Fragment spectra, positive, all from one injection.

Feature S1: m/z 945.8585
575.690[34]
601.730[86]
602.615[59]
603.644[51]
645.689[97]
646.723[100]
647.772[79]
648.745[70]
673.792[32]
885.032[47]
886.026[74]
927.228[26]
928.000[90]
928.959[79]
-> Ion formula probably C59H113N2O6+. This ion alone may not settle the call. Eluted at 1726 s.

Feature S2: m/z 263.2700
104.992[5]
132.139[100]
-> Ion formula probably C14H35N2O2+. Eluted at 1744 s.
Fragment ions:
  132.139: C7H18NO+

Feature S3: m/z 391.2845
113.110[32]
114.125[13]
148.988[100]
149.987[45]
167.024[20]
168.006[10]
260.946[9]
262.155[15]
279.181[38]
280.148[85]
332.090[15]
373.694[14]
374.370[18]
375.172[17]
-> The ion is C24H39O4+. A better scan would help confirm this. Some main peaks are unassigned, so the spectrum may be mixed. Eluted at 1741 s.

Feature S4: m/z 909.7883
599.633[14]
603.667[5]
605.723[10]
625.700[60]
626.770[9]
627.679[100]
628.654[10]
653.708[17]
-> C57H106NaO6+; most likely C57H106O6 as [M+Na]+. No structure assigned. Class: Glycerolipids. A better scan would help confirm this. Eluted at 1721 s.

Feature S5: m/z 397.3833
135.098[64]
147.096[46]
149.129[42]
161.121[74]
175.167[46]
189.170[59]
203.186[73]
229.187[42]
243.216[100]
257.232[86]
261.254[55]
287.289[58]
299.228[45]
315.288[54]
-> Ion formula probably C29H49+. A better scan would help confirm this. Some main peaks are unassigned, so the spectrum may be mixed. Eluted at 1744 s.

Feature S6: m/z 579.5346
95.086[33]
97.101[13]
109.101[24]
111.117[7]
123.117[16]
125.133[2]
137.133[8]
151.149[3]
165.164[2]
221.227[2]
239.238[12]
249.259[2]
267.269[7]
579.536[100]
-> Ion formula probably C37H71O4+. Eluted at 1725 s.
Fragment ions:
  95.086: C7H11+
  97.101: C7H13+
  109.101: C8H13+
  111.117: C8H15+
  123.117: C9H15+
  125.133: C9H17+
  137.133: C10H17+
  151.149: C11H19+
  165.164: C12H21+
  221.227: C16H29+
  239.238: C16H31O+
  249.259: C18H33+
  267.269: C18H35O+
  579.536: C37H71O4+ precursor

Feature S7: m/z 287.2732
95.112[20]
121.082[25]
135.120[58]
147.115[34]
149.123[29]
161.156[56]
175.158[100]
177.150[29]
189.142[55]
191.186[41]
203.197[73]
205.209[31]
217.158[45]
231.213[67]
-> The ion is C21H35+. A better scan would help confirm this. Some main peaks are unassigned, so the spectrum may be mixed. Eluted at 1714 s.

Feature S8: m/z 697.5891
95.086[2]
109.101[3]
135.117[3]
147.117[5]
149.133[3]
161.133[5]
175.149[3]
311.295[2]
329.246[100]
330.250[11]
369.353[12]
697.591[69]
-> C47H78NaO2+; most likely C47H78O2 as [M+Na]+. No structure assigned. Class: Steroids and steroid derivatives. Eluted at 1719 s.
Fragment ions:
  147.117: C11H15+
  161.133: C12H17+
  329.246: C20H34NaO2+
  369.353: C27H45+
  697.591: C47H78NaO2+ precursor

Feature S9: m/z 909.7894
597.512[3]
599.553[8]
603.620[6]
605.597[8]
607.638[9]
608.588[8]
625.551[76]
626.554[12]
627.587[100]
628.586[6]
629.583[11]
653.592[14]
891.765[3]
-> The ion is C57H106NaO6+. A better scan would help confirm this. Eluted at 1742 s.

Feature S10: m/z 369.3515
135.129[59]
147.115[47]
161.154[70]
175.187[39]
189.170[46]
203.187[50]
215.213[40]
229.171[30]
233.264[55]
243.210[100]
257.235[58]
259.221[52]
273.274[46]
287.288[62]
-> Ion formula probably C27H45+. Some main peaks are unassigned, so the spectrum may be mixed. Eluted at 1719 s.

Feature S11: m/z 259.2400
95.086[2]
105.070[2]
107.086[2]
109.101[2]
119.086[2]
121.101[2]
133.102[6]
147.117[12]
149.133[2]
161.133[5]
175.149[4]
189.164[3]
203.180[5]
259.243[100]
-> Fragments with one fitting formula: 109.101 C8H13+, 95.086 C7H11+. Eluted at 1713 s.

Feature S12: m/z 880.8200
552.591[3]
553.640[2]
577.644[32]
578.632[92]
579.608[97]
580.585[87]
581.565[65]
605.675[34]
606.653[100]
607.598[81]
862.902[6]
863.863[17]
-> Ion formula probably C55H108NO6+. What was isolated is the M+2 isotope of that ion. Eluted at 1723 s.

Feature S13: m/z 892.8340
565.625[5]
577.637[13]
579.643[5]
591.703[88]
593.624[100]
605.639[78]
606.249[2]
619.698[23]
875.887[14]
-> Ion formula probably C56H110NO6+. Eluted at 1738 s.

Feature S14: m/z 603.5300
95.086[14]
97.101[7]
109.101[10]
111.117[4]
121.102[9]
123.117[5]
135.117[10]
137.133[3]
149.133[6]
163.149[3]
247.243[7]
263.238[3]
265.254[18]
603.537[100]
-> Tentative formulas, best first: C34H71N2O6+ 0.46. Fragments with one fitting formula: 163.149 C12H19+, 149.133 C11H17+, 137.133 C10H17+, 135.117 C10H15+, 123.117 C9H15+, 121.102 C9H13+, 111.117 C8H15+, 109.101 C8H13+, 97.101 C7H13+, 95.086 C7H11+. Eluted at 1728 s.

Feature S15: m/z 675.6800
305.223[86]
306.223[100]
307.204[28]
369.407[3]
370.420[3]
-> Tentative formulas, best first: C44H87N2O2+ 0.17. Eluted at 1753 s.

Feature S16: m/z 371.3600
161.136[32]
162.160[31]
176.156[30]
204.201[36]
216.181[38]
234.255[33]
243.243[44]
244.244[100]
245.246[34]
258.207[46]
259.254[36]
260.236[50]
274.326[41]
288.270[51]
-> No confident match or formula. Eluted at 1717 s.

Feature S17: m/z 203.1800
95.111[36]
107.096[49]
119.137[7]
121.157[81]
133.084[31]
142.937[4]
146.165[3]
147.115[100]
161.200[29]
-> Ion formula probably C15H23+. A better scan would help confirm this. Some main peaks are unassigned, so the spectrum may be mixed. Eluted at 1716 s.

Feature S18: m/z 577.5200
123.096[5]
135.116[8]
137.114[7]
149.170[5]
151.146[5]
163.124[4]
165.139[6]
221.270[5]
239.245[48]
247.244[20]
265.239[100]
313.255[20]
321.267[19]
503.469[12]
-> The ion is C37H69O4+. A better scan would help confirm this. Eluted at 1726 s.

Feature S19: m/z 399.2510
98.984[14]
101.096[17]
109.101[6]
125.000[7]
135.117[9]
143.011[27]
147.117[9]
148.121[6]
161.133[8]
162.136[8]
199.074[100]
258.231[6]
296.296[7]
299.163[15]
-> [M+H]+ of C18H39O7P, probably Tri(butoxyethyl)phosphate, CCCCOCCOP(=O)(OCCOCCCC)OCCOCCCC. Class: Organic phosphoric acids and derivatives. Eluted at 1742 s.
Fragment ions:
  98.984: H4O4P+
  101.096: C6H13O+ (*CCOCCCC)
  109.101: C8H13+
  125.000: C2H6O4P+
  135.117: C10H15+
  143.011: C2H8O5P+
  147.117: C11H15+
  161.133: C12H17+
  199.074: C6H16O5P+
  299.163: C12H28O6P+ (*OP(=O)(OCCOCCCC)OCCOCCCC)
Ranked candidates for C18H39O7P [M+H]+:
  Tri(butoxyethyl)phosphate, CCCCOCCOP(=O)(OCCOCCCC)OCCOCCCC (0.85)
  something else (0.15)

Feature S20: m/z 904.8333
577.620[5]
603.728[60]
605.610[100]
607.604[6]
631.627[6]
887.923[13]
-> Ion formula probably C57H110NO6+. A better scan would help confirm this. Eluted at 1727 s.
Fragment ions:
  607.604: C40H79O3+

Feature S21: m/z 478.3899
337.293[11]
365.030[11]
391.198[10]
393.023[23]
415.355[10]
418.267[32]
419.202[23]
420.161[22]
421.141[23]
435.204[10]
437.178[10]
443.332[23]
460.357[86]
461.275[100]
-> Ion formula probably C29H52NO4+. A better scan would help confirm this. Eluted at 1746 s.

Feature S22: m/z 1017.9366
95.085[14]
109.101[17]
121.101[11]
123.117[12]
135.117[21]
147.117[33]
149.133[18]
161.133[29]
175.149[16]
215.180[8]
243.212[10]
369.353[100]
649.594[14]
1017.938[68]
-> Fragments with one fitting formula: 161.133 C12H17+, 149.133 C11H17+, 147.117 C11H15+, 135.117 C10H15+, 123.117 C9H15+, 121.101 C9H13+, 109.101 C8H13+, 95.085 C7H11+. Eluted at 1712 s.

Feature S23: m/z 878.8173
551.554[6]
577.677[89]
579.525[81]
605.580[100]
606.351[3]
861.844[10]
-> Ion formula probably C55H108NO6+. Eluted at 1721 s.

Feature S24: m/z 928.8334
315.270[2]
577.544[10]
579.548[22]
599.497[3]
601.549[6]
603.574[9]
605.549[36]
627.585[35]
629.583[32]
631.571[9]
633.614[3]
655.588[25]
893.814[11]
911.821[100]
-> The ion is C59H110NO6+. Eluted at 1707 s.

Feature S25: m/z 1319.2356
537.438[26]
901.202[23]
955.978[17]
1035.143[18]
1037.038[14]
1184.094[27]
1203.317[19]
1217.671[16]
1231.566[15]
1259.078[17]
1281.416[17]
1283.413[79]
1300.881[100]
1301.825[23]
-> Ion formula probably C90H160NO4+. This ion alone may not settle the call. Eluted at 1754 s.

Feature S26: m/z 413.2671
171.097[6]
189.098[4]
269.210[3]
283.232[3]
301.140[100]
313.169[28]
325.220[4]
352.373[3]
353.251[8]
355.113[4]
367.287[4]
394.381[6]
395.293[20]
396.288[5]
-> Ion formula probably C24H38NaO4+. Eluted at 1749 s.

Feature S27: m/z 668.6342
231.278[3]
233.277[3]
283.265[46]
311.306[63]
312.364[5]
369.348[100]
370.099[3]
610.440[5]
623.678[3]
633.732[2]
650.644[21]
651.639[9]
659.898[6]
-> Ion formula probably C45H82NO2+. Some main peaks are unassigned, so the spectrum may be mixed. Eluted at 1753 s.

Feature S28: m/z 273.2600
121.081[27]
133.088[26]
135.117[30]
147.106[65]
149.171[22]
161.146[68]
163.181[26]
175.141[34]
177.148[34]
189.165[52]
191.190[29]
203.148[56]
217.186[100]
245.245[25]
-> Fragments with one fitting formula: 135.117 C10H15+. Eluted at 1718 s.

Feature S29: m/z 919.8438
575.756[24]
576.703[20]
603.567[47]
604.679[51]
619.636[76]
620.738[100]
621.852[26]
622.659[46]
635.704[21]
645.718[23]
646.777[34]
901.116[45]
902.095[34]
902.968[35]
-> Ion formula probably C57H111N2O6+. This ion alone may not settle the call. Eluted at 1726 s.

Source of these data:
MS platform: LTQ Velos ETD
Method: LC-MS/MS lipidomics positive mode
Run type: pooled QC
Dataset: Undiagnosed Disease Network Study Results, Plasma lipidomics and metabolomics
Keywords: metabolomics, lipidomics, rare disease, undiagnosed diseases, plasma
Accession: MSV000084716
